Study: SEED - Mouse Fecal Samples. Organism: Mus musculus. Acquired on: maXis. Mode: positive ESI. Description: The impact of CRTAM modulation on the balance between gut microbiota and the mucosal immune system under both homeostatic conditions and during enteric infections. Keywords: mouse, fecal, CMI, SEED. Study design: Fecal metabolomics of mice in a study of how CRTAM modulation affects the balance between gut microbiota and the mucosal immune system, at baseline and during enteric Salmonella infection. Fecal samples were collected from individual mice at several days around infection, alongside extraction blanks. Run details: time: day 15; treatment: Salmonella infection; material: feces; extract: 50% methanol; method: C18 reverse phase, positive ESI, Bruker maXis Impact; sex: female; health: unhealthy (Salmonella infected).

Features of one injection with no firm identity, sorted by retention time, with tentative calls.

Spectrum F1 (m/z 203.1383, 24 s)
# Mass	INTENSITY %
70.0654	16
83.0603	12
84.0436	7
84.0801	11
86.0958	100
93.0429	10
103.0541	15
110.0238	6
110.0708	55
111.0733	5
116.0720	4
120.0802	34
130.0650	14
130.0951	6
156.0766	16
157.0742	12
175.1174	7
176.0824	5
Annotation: C9H19N2O3+; most likely C9H18N2O3 as [M+H]+. No structure assigned. Likely class: Carboxylic acids and derivatives. Estimated probability 0.82.
Assigned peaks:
- 110.0238 C5H4NO2+ (loss of C4H15NO)
- 103.0541 C8H7+ (loss of CH12N2O3)
- 93.0429 C5H5N2+ (loss of C4H14O3)
- 86.0958 C5H12N+ (loss of C4H7NO3)
- 84.0801 C5H10N+ (loss of C4H9NO3)
- 84.0436 C4H6NO+ (loss of C5H13NO2)
- 83.0603 C4H7N2+ (loss of C5H12O3)
- 70.0654 C4H8N+ (loss of C5H11NO3)

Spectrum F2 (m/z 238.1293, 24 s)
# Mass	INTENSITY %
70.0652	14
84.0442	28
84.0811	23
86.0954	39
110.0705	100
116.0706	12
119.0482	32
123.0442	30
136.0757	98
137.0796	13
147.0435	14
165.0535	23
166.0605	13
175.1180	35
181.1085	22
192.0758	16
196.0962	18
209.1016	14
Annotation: By mass alone: 116.0706 C5H10NO2+, 86.0954 C5H12N+, 84.0811 C5H10N+, 70.0652 C4H8N+.

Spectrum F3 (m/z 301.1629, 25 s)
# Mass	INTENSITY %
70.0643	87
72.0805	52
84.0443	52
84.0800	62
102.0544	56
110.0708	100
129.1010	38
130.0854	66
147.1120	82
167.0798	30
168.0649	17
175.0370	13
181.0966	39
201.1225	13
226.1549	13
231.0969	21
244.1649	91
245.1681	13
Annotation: By mass alone: 102.0544 C4H8NO2+, 84.0800 C5H10N+, 84.0443 C4H6NO+, 72.0805 C4H10N+, 70.0643 C4H8N+.

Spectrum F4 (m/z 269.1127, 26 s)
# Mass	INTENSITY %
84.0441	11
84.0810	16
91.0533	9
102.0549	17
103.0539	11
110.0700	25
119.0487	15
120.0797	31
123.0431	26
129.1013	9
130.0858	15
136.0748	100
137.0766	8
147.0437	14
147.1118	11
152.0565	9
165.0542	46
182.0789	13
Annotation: Tentatively Ser-Tyr, NC(CO)C(=O)NC(Cc1ccc(O)cc1)C(=O)O or a related isomer (C12H16N2O5, [M+H]+). Likely class: Carboxylic acids and derivatives. Estimated probability 0.57.
Assigned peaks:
- 182.0789 C9H12NO3+ (loss of C3H5NO2)
- 165.0542 C9H9O3+ (loss of C3H8N2O2)
- 147.0437 C9H7O2+ (loss of C3H10N2O3)
- 136.0748 C8H10NO+ (loss of C4H7NO4)
- 130.0858 C6H12NO2+ (loss of C6H5NO3)
- 129.1013 C6H13N2O+ (loss of C6H4O4)
- 123.0431 C7H7O2+ (loss of C5H10N2O3)
- 119.0487 C8H7O+ (loss of C4H10N2O4)
- 103.0539 C8H7+ (loss of C4H10N2O5)
- 102.0549 C4H8NO2+ (loss of C8H9NO3)
- 91.0533 C7H7+ (loss of C5H10N2O5)
- 84.0810 C5H10N+ (loss of C7H7NO5)
- 84.0441 C4H6NO+ (loss of C8H11NO4)
Structure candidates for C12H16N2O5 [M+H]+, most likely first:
- Ser-Tyr, NC(CO)C(=O)NC(Cc1ccc(O)cc1)C(=O)O (0.57)
- Tyrosyl-Serine, NC(Cc1ccc(O)cc1)C(=O)NC(CO)C(=O)O (0.04)
- something else (0.39)

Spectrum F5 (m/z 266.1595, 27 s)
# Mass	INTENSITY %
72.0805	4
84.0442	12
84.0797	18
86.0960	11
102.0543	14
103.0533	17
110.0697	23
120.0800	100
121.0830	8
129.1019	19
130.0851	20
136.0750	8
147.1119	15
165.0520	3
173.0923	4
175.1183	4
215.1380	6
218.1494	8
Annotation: Mass differences fit C6H12O6 to 86.0960. By mass alone: 129.1019 C6H13N2O+, 102.0543 C4H8NO2+, 86.0960 C5H12N+, 84.0797 C5H10N+. Candidate ion formulas, none certain: C12H20N5O2+, score 0.31.

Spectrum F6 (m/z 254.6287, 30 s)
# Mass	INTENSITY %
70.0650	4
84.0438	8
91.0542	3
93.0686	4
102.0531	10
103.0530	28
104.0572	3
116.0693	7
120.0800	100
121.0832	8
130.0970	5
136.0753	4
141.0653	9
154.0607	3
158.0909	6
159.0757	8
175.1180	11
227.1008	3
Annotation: No confident match or formula.

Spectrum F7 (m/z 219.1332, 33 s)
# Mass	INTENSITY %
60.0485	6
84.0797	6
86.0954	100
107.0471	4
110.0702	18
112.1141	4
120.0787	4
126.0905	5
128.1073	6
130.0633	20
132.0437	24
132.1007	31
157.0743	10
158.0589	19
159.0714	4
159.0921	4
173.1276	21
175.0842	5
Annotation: C9H19N2O4+; most likely C9H18N2O4 as [M+H]+. No structure assigned. Likely class: Carboxylic acids and derivatives. This scan alone may not settle the call. Estimated probability 0.93.
Assigned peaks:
- 173.1276 C8H17N2O2+ (loss of CH2O2)
- 132.1007 C6H14NO2+ (loss of C3H5NO2)
- 130.0633 C9H8N+ (loss of H11NO4)
- 126.0905 C7H12NO+ (loss of C2H7NO3)
- 86.0954 C5H12N+ (loss of C4H7NO4)
- 84.0797 C5H10N+ (loss of C4H9NO4)
Structure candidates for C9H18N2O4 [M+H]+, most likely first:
- Serylleucine, CC(C)CC(NC(=O)C(N)CO)C(=O)O (0.17)
- Ser-Ile, CCC(C)C(NC(=O)C(N)CO)C(=O)O (0.05)
- Leu-Ser, CC(C)CC(N)C(=O)NC(CO)C(=O)O (0.03)
- something else (0.75)

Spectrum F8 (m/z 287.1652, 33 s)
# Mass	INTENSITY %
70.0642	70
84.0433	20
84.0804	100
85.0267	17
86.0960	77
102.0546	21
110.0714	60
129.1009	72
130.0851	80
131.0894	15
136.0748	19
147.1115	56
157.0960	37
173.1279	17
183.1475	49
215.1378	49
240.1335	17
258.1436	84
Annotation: By mass alone: 86.0960 C5H12N+, 84.0804 C5H10N+, 84.0433 C4H6NO+, 70.0642 C4H8N+.

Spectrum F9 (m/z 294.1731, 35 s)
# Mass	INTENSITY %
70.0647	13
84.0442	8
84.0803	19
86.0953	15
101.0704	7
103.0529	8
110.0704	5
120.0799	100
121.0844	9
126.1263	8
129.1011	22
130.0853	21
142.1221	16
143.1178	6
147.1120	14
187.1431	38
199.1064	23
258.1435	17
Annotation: By mass alone: 142.1221 C8H16NO+, 126.1263 C8H16N+, 103.0529 C8H7+, 86.0953 C5H12N+, 84.0803 C5H10N+, 84.0442 C4H6NO+, 70.0647 C4H8N+.

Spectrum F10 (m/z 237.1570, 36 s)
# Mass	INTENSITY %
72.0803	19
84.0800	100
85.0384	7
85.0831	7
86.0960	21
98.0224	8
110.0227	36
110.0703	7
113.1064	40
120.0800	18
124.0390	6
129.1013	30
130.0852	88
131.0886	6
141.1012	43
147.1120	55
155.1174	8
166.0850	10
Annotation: Ion formula probably C13H21N2O2+. This scan alone may not settle the call. Estimated probability 0.60.
Assigned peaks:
- 166.0850 C9H12NO2+ (loss of C4H9N)
- 155.1174 C8H15N2O+ (loss of C5H6O)
- 147.1120 C6H15N2O2+ (loss of C7H6)
- 141.1012 C7H13N2O+ (loss of C6H8O)
- 130.0852 C6H12NO2+ (loss of C7H9N)
- 129.1013 C6H13N2O+ (loss of C7H8O)
- 124.0390 C6H6NO2+ (loss of C7H15N)
- 113.1064 C6H13N2+ (loss of C7H8O2)
- 110.0227 C5H4NO2+ (loss of C8H17N)
- 98.0224 C4H4NO2+ (loss of C9H17N)
- 86.0960 C5H12N+ (loss of C8H9NO2)
- 85.0384 C3H5N2O+ (loss of C10H16O)
- 84.0800 C5H10N+ (loss of C8H11NO2)
- 72.0803 C4H10N+ (loss of C9H11NO2)
Structure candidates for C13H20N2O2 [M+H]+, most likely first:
- N-(4-aminobutyl)-3-(4-hydroxyphenyl)propanimidic acid, NCCCCNC(=O)CCc1ccc(O)cc1 (0.39)
- something else (0.61)

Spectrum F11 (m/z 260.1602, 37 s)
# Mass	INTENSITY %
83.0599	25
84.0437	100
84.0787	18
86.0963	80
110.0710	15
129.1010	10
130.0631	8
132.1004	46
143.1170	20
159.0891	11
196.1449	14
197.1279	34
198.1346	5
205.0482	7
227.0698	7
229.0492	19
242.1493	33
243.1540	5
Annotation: Tentatively Gln-Leu, CC(C)CC(NC(=O)C(N)CCC(N)=O)C(=O)O or a related isomer (C11H21N3O4, [M+H]+). Likely class: Carboxylic acids and derivatives. Estimated probability 0.52.
Assigned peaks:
- 242.1493 C11H20N3O3+ (loss of H2O)
- 197.1279 C10H17N2O2+ (loss of CH5NO2)
- 143.1170 C7H15N2O+ (loss of C4H7NO3)
- 132.1004 C6H14NO2+ (loss of C5H8N2O2)
- 130.0631 C9H8N+ (loss of C2H14N2O4)
- 129.1010 C6H13N2O+ (loss of C5H9NO3)
- 110.0710 C5H8N3+ (loss of C6H14O4)
- 86.0963 C5H12N+ (loss of C6H10N2O4)
- 84.0437 C4H6NO+ (loss of C7H16N2O3)
- 83.0599 C4H7N2+ (loss of C7H15NO4)
Structure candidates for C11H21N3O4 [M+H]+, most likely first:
- Gln-Leu, CC(C)CC(NC(=O)C(N)CCC(N)=O)C(=O)O (0.52)
- Gln-Ile, CCC(C)C(NC(=O)C(N)CCC(N)=O)C(=O)O (0.05)
- something else (0.43)

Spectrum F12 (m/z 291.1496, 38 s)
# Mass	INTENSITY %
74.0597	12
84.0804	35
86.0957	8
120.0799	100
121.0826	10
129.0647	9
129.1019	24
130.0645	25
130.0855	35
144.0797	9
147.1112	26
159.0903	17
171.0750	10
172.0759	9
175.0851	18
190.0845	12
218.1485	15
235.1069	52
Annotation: By mass alone: 159.0903 C10H11N2+, 147.1112 C6H15N2O2+, 144.0797 C10H10N+, 130.0645 C9H8N+, 129.1019 C6H13N2O+, 86.0957 C5H12N+, 84.0804 C5H10N+, 74.0597 C3H8NO+.

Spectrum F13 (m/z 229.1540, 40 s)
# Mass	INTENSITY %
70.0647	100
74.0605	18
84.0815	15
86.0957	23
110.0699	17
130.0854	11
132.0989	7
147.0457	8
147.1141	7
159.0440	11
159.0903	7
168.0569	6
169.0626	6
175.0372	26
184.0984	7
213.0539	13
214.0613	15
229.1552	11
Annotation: C11H21N2O3+; most likely C11H20N2O3 as [M+H]+. No structure assigned. Likely class: Carboxylic acids and derivatives. Estimated probability 0.84.
Assigned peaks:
- 229.1552 C11H21N2O3+ precursor
- 159.0903 C10H11N2+ (loss of CH10O3)
- 130.0854 C6H12NO2+ (loss of C5H9NO)
- 86.0957 C5H12N+ (loss of C6H9NO3)
- 74.0605 C3H8NO+ (loss of C8H13NO2)
- 70.0647 C4H8N+ (loss of C7H13NO3)

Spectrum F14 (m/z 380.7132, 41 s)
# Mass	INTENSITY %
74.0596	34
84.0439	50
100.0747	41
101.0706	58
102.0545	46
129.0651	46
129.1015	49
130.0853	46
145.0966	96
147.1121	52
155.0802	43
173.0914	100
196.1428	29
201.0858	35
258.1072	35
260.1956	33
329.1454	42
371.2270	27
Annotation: By mass alone: 102.0545 C4H8NO2+, 101.0706 C4H9N2O+, 84.0439 C4H6NO+, 74.0596 C3H8NO+.

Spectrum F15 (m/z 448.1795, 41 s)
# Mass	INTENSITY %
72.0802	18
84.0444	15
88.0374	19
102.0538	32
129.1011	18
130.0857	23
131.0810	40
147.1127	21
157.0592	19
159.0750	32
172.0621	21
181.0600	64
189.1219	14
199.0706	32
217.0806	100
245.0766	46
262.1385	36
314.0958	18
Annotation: By mass alone: 159.0750 C6H11N2O3+, 157.0592 C6H9N2O3+, 102.0538 C4H8NO2+, 84.0444 C4H6NO+, 72.0802 C4H10N+. Candidate ion formulas, none certain: C20H26N5O7+, score 0.08.

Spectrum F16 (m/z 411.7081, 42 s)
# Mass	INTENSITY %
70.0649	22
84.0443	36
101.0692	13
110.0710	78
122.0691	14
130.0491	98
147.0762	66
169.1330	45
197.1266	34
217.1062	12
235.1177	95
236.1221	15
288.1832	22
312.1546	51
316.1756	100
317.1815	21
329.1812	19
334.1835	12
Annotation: By mass alone: 169.1330 C9H17N2O+, 130.0491 C5H8NO3+, 101.0692 C4H9N2O+, 84.0443 C4H6NO+, 70.0649 C4H8N+.

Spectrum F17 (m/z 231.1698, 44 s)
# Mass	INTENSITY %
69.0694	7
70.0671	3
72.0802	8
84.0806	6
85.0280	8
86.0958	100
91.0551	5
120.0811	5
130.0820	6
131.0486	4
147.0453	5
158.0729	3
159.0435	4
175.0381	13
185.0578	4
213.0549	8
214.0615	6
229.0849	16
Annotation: C11H23N2O3+; most likely C11H22N2O3 as [M+H]+. No structure assigned. Likely class: Carboxylic acids and derivatives. Estimated probability 0.81.
Assigned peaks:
- 86.0958 C5H12N+ (loss of C6H11NO3)
- 85.0280 C4H5O2+ (loss of C7H18N2O)
- 84.0806 C5H10N+ (loss of C6H13NO3)
- 72.0802 C4H10N+ (loss of C7H13NO3)
- 69.0694 C5H9+ (loss of C6H14N2O3)

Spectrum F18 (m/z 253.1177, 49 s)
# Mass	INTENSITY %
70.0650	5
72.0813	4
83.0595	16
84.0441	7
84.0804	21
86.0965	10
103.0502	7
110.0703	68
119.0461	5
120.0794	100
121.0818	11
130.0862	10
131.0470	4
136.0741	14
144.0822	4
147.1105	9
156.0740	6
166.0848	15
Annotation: Tentatively Ser-phe, NC(CO)C(=O)NC(Cc1ccccc1)C(=O)O or a related isomer (C12H16N2O4, [M+H]+). Likely class: Carboxylic acids and derivatives. This scan alone may not settle the call. Estimated probability 0.61.
Assigned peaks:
- 166.0848 C9H12NO2+ (loss of C3H5NO2)
- 136.0741 C8H10NO+ (loss of C4H7NO3)
- 131.0470 C9H7O+ (loss of C3H10N2O3)
- 130.0862 C6H12NO2+ (loss of C6H5NO2)
- 103.0502 C3H7N2O2+ (loss of C9H10O2)
- 86.0965 C5H12N+ (loss of C7H5NO4)
- 84.0804 C5H10N+ (loss of C7H7NO4)
- 84.0441 C4H6NO+ (loss of C8H11NO3)
- 83.0595 C4H7N2+ (loss of C8H10O4)
- 72.0813 C4H10N+ (loss of C8H7NO4)
- 70.0650 C4H8N+ (loss of C8H9NO4)
Structure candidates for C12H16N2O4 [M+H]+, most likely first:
- Ser-phe, NC(CO)C(=O)NC(Cc1ccccc1)C(=O)O (0.61)
- something else (0.39)

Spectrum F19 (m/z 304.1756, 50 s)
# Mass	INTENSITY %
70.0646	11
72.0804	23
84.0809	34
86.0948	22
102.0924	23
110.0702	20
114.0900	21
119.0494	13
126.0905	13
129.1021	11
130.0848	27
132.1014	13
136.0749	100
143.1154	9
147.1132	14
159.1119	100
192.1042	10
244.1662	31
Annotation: Ion formula probably C14H26NO6+. This spectrum alone may not be enough to confirm it. Estimated probability 0.75.
Assigned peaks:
- 119.0494 C8H7O+ (loss of C6H19NO5)

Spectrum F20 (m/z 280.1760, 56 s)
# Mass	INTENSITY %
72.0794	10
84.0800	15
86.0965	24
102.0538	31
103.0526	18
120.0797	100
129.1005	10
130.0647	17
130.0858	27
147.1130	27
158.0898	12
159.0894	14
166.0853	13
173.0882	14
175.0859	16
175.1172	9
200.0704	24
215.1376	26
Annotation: By mass alone: 130.0858 C6H12NO2+, 102.0538 C4H8NO2+, 86.0965 C5H12N+, 84.0800 C5H10N+, 72.0794 C4H10N+.

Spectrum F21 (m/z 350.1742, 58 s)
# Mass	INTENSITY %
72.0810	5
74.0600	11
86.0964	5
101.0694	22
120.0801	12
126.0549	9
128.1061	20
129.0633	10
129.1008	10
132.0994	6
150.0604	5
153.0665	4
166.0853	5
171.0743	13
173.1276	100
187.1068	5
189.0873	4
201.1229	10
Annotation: Tentatively Thr-Val-Met, CSCCC(NC(=O)C(NC(=O)C(N)C(C)O)C(C)C)C(=O)O or a related isomer (C14H27N3O5S, [M+H]+). Likely class: Carboxylic acids and derivatives. Estimated probability 0.50.
Assigned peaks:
- 201.1229 C9H17N2O3+ (loss of C5H11NO2S)
- 187.1068 C8H15N2O3+ (loss of C6H13NO2S)
- 173.1276 C8H17N2O2+ (loss of C6H11NO3S)
- 171.0743 C7H11N2O3+ (loss of C7H17NO2S)
- 166.0853 C9H12NO2+ (loss of C5H16N2O3S)
- 129.1008 C6H13N2O+
- 128.1061 C7H14NO+
- 126.0549 C6H8NO2+
- 101.0694 C4H9N2O+
- 86.0964 C5H12N+
- 74.0600 C3H8NO+
- 72.0810 C4H10N+
Structure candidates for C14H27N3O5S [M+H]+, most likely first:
- Thr-Val-Met, CSCCC(NC(=O)C(NC(=O)C(N)C(C)O)C(C)C)C(=O)O (0.50)
- something else (0.50)

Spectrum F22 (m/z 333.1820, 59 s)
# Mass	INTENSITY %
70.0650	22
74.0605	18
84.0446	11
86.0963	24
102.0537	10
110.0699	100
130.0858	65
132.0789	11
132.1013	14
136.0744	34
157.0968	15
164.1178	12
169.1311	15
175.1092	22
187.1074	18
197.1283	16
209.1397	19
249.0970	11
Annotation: By mass alone: 130.0858 C6H12NO2+, 110.0699 C5H8N3+, 102.0537 C4H8NO2+, 86.0963 C5H12N+, 84.0446 C4H6NO+, 74.0605 C3H8NO+, 70.0650 C4H8N+.

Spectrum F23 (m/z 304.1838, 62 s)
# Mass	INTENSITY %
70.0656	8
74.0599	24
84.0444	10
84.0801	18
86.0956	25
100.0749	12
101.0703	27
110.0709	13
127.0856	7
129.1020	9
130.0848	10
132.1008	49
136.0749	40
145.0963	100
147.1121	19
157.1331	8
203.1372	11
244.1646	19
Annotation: C13H26N3O5+; most likely C13H25N3O5 as [M+H]+. No structure assigned. Estimated probability 0.88.
Assigned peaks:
- 244.1646 C11H22N3O3+ (loss of C2H4O2)
- 203.1372 C9H19N2O3+ (loss of C4H7NO2)
- 157.1331 C8H17N2O+ (loss of C5H9NO4)
- 147.1121 C6H15N2O2+ (loss of C7H11NO3)
- 145.0963 C6H13N2O2+ (loss of C7H13NO3)
- 136.0749 C8H10NO+ (loss of C5H16N2O4)
- 132.1008 C6H14NO2+ (loss of C7H12N2O3)
- 130.0848 C6H12NO2+ (loss of C7H14N2O3)
- 129.1020 C6H13N2O+ (loss of C7H13NO4)
- 127.0856 C6H11N2O+ (loss of C7H15NO4)
- 110.0709 C5H8N3+ (loss of C8H18O5)
- 101.0703 C4H9N2O+
- 100.0749 C5H10NO+
- 86.0956 C5H12N+
- 84.0801 C5H10N+
- 84.0444 C4H6NO+
- 74.0599 C3H8NO+
- 70.0656 C4H8N+
Structure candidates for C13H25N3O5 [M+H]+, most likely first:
- Thr-Ala-Leu, CC(C)CC(NC(=O)C(C)NC(=O)C(N)C(C)O)C(=O)O (0.10)
- Thr-Ala-Ile, CCC(C)C(NC(=O)C(C)NC(=O)C(N)C(C)O)C(=O)O (0.10)
- something else (0.80)

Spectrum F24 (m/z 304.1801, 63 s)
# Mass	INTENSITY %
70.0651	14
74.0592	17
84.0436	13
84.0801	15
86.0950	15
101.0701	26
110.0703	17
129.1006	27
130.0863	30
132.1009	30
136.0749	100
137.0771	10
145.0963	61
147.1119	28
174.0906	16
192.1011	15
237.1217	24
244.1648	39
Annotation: By mass alone: 130.0863 C6H12NO2+, 101.0701 C4H9N2O+, 86.0950 C5H12N+, 84.0801 C5H10N+, 84.0436 C4H6NO+, 74.0592 C3H8NO+, 70.0651 C4H8N+.

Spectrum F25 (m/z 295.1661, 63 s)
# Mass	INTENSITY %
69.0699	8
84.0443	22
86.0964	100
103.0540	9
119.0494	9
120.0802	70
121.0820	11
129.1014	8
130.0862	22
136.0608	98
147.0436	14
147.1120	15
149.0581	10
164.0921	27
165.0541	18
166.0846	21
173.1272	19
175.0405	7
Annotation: Tentatively H-Leu-Tyr-OH, CC(C)CC(N)C(=O)NC(Cc1ccc(O)cc1)C(=O)O or a related isomer (C15H22N2O4, [M+H]+). Likely class: Carboxylic acids and derivatives. Estimated probability 0.64.
Assigned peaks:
- 173.1272 C8H17N2O2+ (loss of C7H6O2)
- 166.0846 C9H12NO2+ (loss of C6H11NO2)
- 165.0541 C9H9O3+ (loss of C6H14N2O)
- 164.0921 C9H12N2O+•
- 149.0581 C9H9O2+ (loss of C6H14N2O2)
- 147.1120 C6H15N2O2+ (loss of C9H8O2)
- 147.0436 C9H7O2+ (loss of C6H16N2O2)
- 130.0862 C6H12NO2+ (loss of C9H11NO2)
- 129.1014 C6H13N2O+ (loss of C9H10O3)
- 119.0494 C8H7O+ (loss of C7H16N2O3)
- 103.0540 C8H7+ (loss of C7H16N2O4)
- 86.0964 C5H12N+
- 84.0443 C4H6NO+
- 69.0699 C5H9+
Structure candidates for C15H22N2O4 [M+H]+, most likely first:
- H-Leu-Tyr-OH, CC(C)CC(N)C(=O)NC(Cc1ccc(O)cc1)C(=O)O (0.10)
- Ile-Tyr, CCC(C)C(N)C(=O)NC(Cc1ccc(O)cc1)C(=O)O (0.04)
- something else (0.86)
